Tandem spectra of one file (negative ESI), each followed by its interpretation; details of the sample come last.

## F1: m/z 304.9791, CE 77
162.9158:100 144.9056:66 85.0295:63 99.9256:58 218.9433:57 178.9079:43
Reads as inorganic or metal-containing ion. Confidence 0.80. tR 1113 s.

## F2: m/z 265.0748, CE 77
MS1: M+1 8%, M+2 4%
59.0139:100[C2H3O2-] 96.9603:40[HO4S-] 79.9578:12 133.0178:10
Likely formula C10H18O6S ([M-H]-, ion C10H17O6S-). A better scan would help confirm this. Confidence 0.78. tR 1115 s.

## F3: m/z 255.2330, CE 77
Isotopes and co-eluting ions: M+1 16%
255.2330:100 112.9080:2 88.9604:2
The ion is C16H31O2-. A better scan would help confirm this. tR 1115 s.

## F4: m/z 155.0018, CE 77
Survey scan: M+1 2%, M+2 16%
76.9702:100[CHO2S- (C2H6O3 lost)] 85.9150:73
The ion is C3H7O5S-. A better scan would help confirm this. Confidence 0.91. tR 1114 s.

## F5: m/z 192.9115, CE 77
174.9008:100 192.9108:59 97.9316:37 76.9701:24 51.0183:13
Reads as inorganic or metal-containing ion. A better scan would help confirm this. Confidence 0.78. tR 1117 s.

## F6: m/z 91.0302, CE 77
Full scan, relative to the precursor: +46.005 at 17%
91.0304:100[precursor] 50.0038:34[C3N- (C2H3N lost)] 59.8896:17 74.8918:15
Likely formula C5H4N2 ([M-H]-, ion C5H3N2-). Confidence 0.85. tR 1115 s.
Structure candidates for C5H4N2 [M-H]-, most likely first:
Pyrrole-2-carbonitrile, N#Cc1ccc[nH]1: 0.37
1H-pyrrole-3-carbonitrile, N#Cc1cc[nH]c1: 0.05
none of these: 0.58

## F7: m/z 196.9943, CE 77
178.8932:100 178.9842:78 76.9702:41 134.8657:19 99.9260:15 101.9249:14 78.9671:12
Reads as inorganic or metal-containing ion. Confidence 0.80. The spectrum may be mixed. tR 1114 s.

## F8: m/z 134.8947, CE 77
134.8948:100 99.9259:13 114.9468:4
Reads as inorganic or metal-containing ion. A better scan would help confirm this. Confidence 0.78. tR 1117 s.

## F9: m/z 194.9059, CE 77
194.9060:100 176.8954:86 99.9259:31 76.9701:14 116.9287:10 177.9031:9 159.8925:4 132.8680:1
Reads as inorganic or metal-containing ion. Confidence 0.80. tR 1116 s.

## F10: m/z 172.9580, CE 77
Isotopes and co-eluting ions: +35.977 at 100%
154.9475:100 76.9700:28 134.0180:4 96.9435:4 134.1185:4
Reads as inorganic or metal-containing ion. Confidence 0.65. tR 1115 s.

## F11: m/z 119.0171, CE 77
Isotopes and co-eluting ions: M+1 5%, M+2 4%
119.0171:100[precursor] 76.9702:59[CHO2S- (C3H6 lost)] 60.9753:14[CHOS- (C3H6O lost)] 59.9675:11 101.0067:9[C4H5OS- (H2O lost)]
Best ion formula, uncertain: C4H7O2S-. Likely class: Sulfonyls. Confidence 0.51. tR 1117 s.

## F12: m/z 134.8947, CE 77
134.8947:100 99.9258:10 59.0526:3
Reads as inorganic or metal-containing ion. A better scan would help confirm this. Confidence 0.78. tR 1114 s.

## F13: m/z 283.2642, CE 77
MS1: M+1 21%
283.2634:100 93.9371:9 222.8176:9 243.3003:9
The ion is C18H35O2-. tR 1114 s.

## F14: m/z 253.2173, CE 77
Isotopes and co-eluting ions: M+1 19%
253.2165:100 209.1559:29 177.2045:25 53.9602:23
Likely formula C16H30O2 ([M-H]-, ion C16H29O2-). tR 1114 s.

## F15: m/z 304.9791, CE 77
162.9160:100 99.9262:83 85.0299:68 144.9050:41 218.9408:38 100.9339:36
Reads as inorganic or metal-containing ion. Confidence 0.80. tR 1117 s.

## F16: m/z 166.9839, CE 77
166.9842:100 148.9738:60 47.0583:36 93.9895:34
Best ion formula, uncertain: C4H7O3S2-. A better scan would help confirm this. tR 1116 s.

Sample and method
MS platform: Thermo Orbitrap Exploris 240
Run type: pooled QC
Run details: material: Bacterial cells
Study: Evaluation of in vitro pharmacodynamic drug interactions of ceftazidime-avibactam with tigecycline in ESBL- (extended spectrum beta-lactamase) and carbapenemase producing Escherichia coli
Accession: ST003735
